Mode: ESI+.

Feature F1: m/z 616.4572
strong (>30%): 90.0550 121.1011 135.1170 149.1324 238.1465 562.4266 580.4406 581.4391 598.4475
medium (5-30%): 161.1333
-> Best ion formula, uncertain: C37H62NO6+. RT 7.0 min.

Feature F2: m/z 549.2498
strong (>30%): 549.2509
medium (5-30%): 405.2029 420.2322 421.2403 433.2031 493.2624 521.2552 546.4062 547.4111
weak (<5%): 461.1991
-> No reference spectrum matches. No formula scored well. Precursor loses CO to 521.2552. RT 7.0 min.

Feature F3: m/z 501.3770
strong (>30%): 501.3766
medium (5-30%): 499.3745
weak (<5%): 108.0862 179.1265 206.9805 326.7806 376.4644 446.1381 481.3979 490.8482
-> Best ion formula, uncertain: C26H54NaO7+. This ion alone may not settle the call. RT 7.0 min.

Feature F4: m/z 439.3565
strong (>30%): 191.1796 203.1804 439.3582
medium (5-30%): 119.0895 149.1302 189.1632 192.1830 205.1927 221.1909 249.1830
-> Composition C30H47O2+; not identified further. A better scan would help confirm this. RT 7.0 min.

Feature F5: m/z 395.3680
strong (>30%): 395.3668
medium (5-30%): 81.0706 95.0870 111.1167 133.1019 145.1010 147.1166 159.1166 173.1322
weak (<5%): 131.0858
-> Best ion formula, uncertain: C29H47+. Class: Steroids and steroid derivatives. RT 7.0 min.
Peak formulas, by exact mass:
  m/z 395.3668 C29H47+ (precursor)
  m/z 173.1322 C13H17+
  m/z 159.1166 C12H15+
  m/z 147.1166 C11H15+
  m/z 145.1010 C11H13+
  m/z 133.1019 C10H13+
  m/z 131.0858 C10H11+
  m/z 111.1167 C8H15+
  m/z 81.0706 C6H9+
Possible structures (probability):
  0.19 Ikshusterol, CCC(CCC(C)C1CCC2C3C(O)C=C4CC(O)CCC4(C)C3CCC12C)C(C)C as [M+H-2H2O]+
  0.04 Stigmast-4-ene-3,6-diol, CCC(CCC(C)C1CCC2C3CC(O)C4=CC(O)CCC4(C)C3CCC12C)C(C)C as [M+H-2H2O]+
  0.04 CCC(CCC(C)C1CCC2C3C=CC4=CC=CCC4(C)C3CCC12C)C(C)C as [M+H]+
  0.73 none of these

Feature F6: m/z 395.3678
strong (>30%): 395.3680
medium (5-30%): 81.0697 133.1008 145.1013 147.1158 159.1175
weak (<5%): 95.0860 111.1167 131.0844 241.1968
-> Best ion formula, uncertain: C29H47+. Class: Steroids and steroid derivatives. RT 7.0 min.
Peak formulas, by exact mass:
  m/z 395.3680 C29H47+ (precursor)
  m/z 159.1175 C12H15+
  m/z 147.1158 C11H15+
  m/z 145.1013 C11H13+
  m/z 133.1008 C10H13+
  m/z 111.1167 C8H15+
  m/z 95.0860 C7H11+
  m/z 81.0697 C6H9+
Possible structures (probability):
  0.19 Ikshusterol, CCC(CCC(C)C1CCC2C3C(O)C=C4CC(O)CCC4(C)C3CCC12C)C(C)C as [M+H-2H2O]+
  0.04 Stigmast-4-ene-3,6-diol, CCC(CCC(C)C1CCC2C3CC(O)C4=CC(O)CCC4(C)C3CCC12C)C(C)C as [M+H-2H2O]+
  0.04 CCC(CCC(C)C1CCC2C3C=CC4=CC=CCC4(C)C3CCC12C)C(C)C as [M+H]+
  0.73 none of these

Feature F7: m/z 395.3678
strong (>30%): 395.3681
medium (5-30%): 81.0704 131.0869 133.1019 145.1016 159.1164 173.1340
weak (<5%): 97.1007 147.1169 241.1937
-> Best ion formula, uncertain: C29H47+. Class: Steroids and steroid derivatives. RT 7.1 min.
Peak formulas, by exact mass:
  m/z 395.3681 C29H47+ (precursor)
  m/z 159.1164 C12H15+
  m/z 147.1169 C11H15+
  m/z 145.1016 C11H13+
  m/z 133.1019 C10H13+
  m/z 97.1007 C7H13+
  m/z 81.0704 C6H9+
Possible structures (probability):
  0.19 Ikshusterol, CCC(CCC(C)C1CCC2C3C(O)C=C4CC(O)CCC4(C)C3CCC12C)C(C)C as [M+H-2H2O]+
  0.04 Stigmast-4-ene-3,6-diol, CCC(CCC(C)C1CCC2C3CC(O)C4=CC(O)CCC4(C)C3CCC12C)C(C)C as [M+H-2H2O]+
  0.04 CCC(CCC(C)C1CCC2C3C=CC4=CC=CCC4(C)C3CCC12C)C(C)C as [M+H]+
  0.73 none of these

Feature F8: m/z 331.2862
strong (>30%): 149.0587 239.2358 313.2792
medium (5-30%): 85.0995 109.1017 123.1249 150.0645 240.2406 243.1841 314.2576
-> Composition C19H39O4+; not identified further. A better scan would help confirm this. RT 7.1 min.

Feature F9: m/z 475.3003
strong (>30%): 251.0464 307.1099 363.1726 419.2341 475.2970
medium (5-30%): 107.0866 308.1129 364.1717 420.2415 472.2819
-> Best ion formula, uncertain: C28H44O4P+. RT 7.1 min.
Peak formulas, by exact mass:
  m/z 475.2970 C28H44O4P+ (precursor)
  m/z 420.2415 C24H37O4P+•
  m/z 419.2341 C24H36O4P+ (C4H8 lost)
  m/z 363.1726 C20H28O4P+ (C8H16 lost)
  m/z 307.1099 C16H20O4P+ (C12H24 lost)
  m/z 251.0464 C12H12O4P+
Possible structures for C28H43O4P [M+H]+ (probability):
  0.47 bis(2,4-ditert-butylphenyl) hydrogen phosphate, CC(C)(C)c1ccc(OP(=O)(O)Oc2ccc(C(C)(C)C)cc2C(C)(C)C)c(C(C)(C)C)c1
  0.53 none of these

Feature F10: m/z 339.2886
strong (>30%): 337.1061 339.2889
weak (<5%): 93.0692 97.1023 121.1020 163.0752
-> Best ion formula, uncertain: C21H39O3+. A better scan would help confirm this. Much of the strong signal is not assigned to this ion. RT 7.1 min.

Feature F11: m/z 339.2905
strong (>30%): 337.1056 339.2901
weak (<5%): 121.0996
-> Best ion formula, uncertain: C21H39O3+. A better scan would help confirm this. Much of the strong signal is not assigned to this ion. RT 7.2 min.

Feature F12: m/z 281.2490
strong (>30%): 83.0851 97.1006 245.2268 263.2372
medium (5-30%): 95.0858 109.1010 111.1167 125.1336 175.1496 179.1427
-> C18H33O2+; most likely C18H32O2 as [M+H]+. No structure assigned. Class: Fatty Acyls. RT 7.2 min.
Peak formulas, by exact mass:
  m/z 263.2372 C18H31O+ (H2O lost)
  m/z 245.2268 C18H29+ (2 H2O lost)
  m/z 179.1427 C12H19O+ (C6H14O lost)
  m/z 111.1167 C8H15+ (C10H18O2 lost)
  m/z 109.1010 C8H13+ (C10H20O2 lost)
  m/z 97.1006 C7H13+ (C11H20O2 lost)
  m/z 95.0858 C7H11+ (C11H22O2 lost)
  m/z 83.0851 C6H11+ (C12H22O2 lost)

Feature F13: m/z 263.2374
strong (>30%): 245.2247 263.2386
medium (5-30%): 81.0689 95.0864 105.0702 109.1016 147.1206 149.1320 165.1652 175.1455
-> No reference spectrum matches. No formula scored well. Fragments with one fitting formula: 149.1320 C11H17+, 109.1016 C8H13+, 105.0702 C8H9+. RT 7.2 min.

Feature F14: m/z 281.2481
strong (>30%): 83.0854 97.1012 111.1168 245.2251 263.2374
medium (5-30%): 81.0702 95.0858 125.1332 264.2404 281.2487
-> C18H33O2+; most likely C18H32O2 as [M+H]+. No structure assigned. Class: Fatty Acyls. RT 7.2 min.
Peak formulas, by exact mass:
  m/z 281.2487 C18H33O2+ (precursor)
  m/z 263.2374 C18H31O+ (H2O lost)
  m/z 125.1332 C9H17+ (C9H16O2 lost)
  m/z 111.1168 C8H15+ (C10H18O2 lost)
  m/z 97.1012 C7H13+ (C11H20O2 lost)
  m/z 95.0858 C7H11+ (C11H22O2 lost)
  m/z 83.0854 C6H11+ (C12H22O2 lost)
  m/z 81.0702 C6H9+

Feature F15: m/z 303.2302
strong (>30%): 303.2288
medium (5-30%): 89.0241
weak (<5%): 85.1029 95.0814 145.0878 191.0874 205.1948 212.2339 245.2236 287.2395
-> Best ion formula, uncertain: C18H32NaO2+. A better scan would help confirm this. RT 7.2 min.

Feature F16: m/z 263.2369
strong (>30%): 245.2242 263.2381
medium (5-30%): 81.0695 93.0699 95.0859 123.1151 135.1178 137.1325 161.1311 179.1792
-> Composition C18H31O+; not identified further. RT 7.2 min.

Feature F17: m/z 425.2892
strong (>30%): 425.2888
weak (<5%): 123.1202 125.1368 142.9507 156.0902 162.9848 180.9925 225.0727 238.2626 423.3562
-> Best ion formula, uncertain: C22H42NaO6+. A better scan would help confirm this. RT 7.3 min.

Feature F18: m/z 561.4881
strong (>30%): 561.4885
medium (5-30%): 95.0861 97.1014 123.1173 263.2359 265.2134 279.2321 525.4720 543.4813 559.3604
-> Composition C36H65O4+; not identified further. RT 7.3 min.

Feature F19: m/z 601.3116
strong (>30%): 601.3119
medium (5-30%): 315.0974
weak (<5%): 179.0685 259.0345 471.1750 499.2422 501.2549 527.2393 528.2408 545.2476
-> C28H51NaO10P+; most likely C28H51O10P as [M+Na]+. No structure assigned. RT 7.3 min.
Peak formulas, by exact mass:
  m/z 601.3119 C28H51NaO10P+ (precursor)
  m/z 545.2476 C24H43NaO10P+ (C4H8 lost)
  m/z 527.2393 C24H41NaO9P+ (C4H10O lost)
  m/z 499.2422 C23H41NaO8P+ (C5H10O2 lost)
  m/z 471.1750 C20H33NaO9P+ (C8H18O lost)
  m/z 315.0974 C12H21NaO6P+
  m/z 259.0345 C8H13NaO6P+
  m/z 179.0685 C8H12NaO3+

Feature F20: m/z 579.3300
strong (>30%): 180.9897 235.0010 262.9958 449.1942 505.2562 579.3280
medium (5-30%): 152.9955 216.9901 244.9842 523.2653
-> Best ion formula, uncertain: C28H52O10P+. RT 7.3 min.
Peak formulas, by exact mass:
  m/z 579.3280 C28H52O10P+ (precursor)
  m/z 523.2653 C24H44O10P+ (C4H8 lost)
  m/z 505.2562 C24H42O9P+ (C4H10O lost)
  m/z 449.1942 C20H34O9P+ (C8H18O lost)
  m/z 262.9958 C8H8O8P+
  m/z 244.9842 C8H6O7P+
  m/z 235.0010 C7H8O7P+
  m/z 216.9901 C7H6O6P+
  m/z 180.9897 C4H6O6P+
  m/z 152.9955 C3H6O5P+

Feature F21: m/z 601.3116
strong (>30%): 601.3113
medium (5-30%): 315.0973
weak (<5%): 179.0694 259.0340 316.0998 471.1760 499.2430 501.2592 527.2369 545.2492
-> C28H51NaO10P+; most likely C28H51O10P as [M+Na]+. No structure assigned. RT 7.3 min.
Peak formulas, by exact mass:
  m/z 601.3113 C28H51NaO10P+ (precursor)
  m/z 545.2492 C24H43NaO10P+ (C4H8 lost)
  m/z 527.2369 C24H41NaO9P+ (C4H10O lost)
  m/z 499.2430 C23H41NaO8P+ (C5H10O2 lost)
  m/z 471.1760 C20H33NaO9P+ (C8H18O lost)
  m/z 315.0973 C12H21NaO6P+
  m/z 259.0340 C8H13NaO6P+
  m/z 179.0694 C10H11O3+

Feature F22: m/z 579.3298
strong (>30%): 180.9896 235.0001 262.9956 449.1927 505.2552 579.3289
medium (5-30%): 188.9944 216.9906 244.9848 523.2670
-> Best ion formula, uncertain: C28H52O10P+. RT 7.3 min.
Peak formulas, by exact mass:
  m/z 579.3289 C28H52O10P+ (precursor)
  m/z 523.2670 C24H44O10P+ (C4H8 lost)
  m/z 505.2552 C24H42O9P+ (C4H10O lost)
  m/z 449.1927 C20H34O9P+ (C8H18O lost)
  m/z 262.9956 C8H8O8P+
  m/z 244.9848 C8H6O7P+
  m/z 235.0001 C7H8O7P+
  m/z 188.9944 C6H6O5P+
  m/z 180.9896 C4H6O6P+

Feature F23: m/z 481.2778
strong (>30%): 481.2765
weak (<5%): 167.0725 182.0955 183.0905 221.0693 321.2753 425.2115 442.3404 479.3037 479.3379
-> Best ion formula, uncertain: C24H42NaO8+. This ion alone may not settle the call. RT 7.3 min.

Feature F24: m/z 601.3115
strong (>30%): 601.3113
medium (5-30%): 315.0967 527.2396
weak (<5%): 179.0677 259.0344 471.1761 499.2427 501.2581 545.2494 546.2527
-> C28H51NaO10P+; most likely C28H51O10P as [M+Na]+. No structure assigned. RT 7.3 min.
Peak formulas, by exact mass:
  m/z 601.3113 C28H51NaO10P+ (precursor)
  m/z 545.2494 C24H43NaO10P+ (C4H8 lost)
  m/z 527.2396 C24H41NaO9P+ (C4H10O lost)
  m/z 501.2581 C23H43NaO8P+ (C5H8O2 lost)
  m/z 499.2427 C23H41NaO8P+ (C5H10O2 lost)
  m/z 471.1761 C20H33NaO9P+ (C8H18O lost)
  m/z 315.0967 C12H21NaO6P+
  m/z 259.0344 C8H13NaO6P+
  m/z 179.0677 C8H12NaO3+

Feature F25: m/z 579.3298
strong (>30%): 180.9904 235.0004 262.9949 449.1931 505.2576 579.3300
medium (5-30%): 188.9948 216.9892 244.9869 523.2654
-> Best ion formula, uncertain: C28H52O10P+. RT 7.3 min.
Peak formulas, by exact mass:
  m/z 579.3300 C28H52O10P+ (precursor)
  m/z 523.2654 C24H44O10P+ (C4H8 lost)
  m/z 505.2576 C24H42O9P+ (C4H10O lost)
  m/z 449.1931 C20H34O9P+ (C8H18O lost)
  m/z 262.9949 C8H8O8P+
  m/z 235.0004 C7H8O7P+
  m/z 216.9892 C7H6O6P+
  m/z 188.9948 C6H6O5P+
  m/z 180.9904 C4H6O6P+

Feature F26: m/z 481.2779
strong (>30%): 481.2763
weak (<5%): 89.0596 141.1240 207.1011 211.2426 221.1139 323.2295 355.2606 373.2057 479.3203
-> Best ion formula, uncertain: C24H42NaO8+. This ion alone may not settle the call. RT 7.3 min.

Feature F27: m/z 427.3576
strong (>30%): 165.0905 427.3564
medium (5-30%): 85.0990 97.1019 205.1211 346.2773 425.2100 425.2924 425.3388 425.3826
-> Best ion formula, uncertain: C29H47O2+. RT 7.4 min.

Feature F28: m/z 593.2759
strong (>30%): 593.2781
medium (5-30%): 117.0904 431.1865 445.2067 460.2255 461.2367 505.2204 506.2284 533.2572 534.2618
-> Best ion formula, uncertain: C35H37N4O5+. RT 7.4 min.

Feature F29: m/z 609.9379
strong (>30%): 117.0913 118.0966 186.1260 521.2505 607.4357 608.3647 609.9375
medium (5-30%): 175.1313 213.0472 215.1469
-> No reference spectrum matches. No formula scored well. Fragments with one fitting formula: 117.0913 C6H13O2+. RT 7.4 min.

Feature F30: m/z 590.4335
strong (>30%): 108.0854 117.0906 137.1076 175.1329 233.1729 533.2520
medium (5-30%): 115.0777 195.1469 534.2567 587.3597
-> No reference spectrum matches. No formula scored well. Fragments with one fitting formula: 137.1076 C8H13N2+, 117.0906 C6H13O2+. RT 7.4 min.

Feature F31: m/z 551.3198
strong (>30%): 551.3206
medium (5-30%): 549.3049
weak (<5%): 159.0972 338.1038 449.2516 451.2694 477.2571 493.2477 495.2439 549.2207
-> Best ion formula, uncertain: C28H48NaO9+. This ion alone may not settle the call. RT 7.5 min.

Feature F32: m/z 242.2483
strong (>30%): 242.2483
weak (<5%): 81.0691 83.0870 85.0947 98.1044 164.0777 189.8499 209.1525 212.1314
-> Best ion formula, uncertain: C15H32NO+. A better scan would help confirm this. RT 7.5 min.

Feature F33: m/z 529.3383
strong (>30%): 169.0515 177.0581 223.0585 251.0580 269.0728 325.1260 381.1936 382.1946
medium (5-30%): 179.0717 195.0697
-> Best ion formula, uncertain: C28H49O9+. A better scan would help confirm this. Much of the strong signal is not assigned to this ion. RT 7.5 min.

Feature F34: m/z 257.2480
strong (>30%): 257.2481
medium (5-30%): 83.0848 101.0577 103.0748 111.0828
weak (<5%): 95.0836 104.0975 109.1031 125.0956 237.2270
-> C16H33O2+; most likely C16H32O2 as [M+H]+. No structure assigned. RT 7.5 min.

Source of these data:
Organism or sample type: Homo sapiens
Mass spectrometer: maXis
Study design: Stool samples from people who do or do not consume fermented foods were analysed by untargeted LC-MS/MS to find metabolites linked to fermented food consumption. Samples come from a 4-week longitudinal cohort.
Sample metadata: material: feces
Title: Danone fermentation study
Keywords: fecal, fermentation, fermented foods
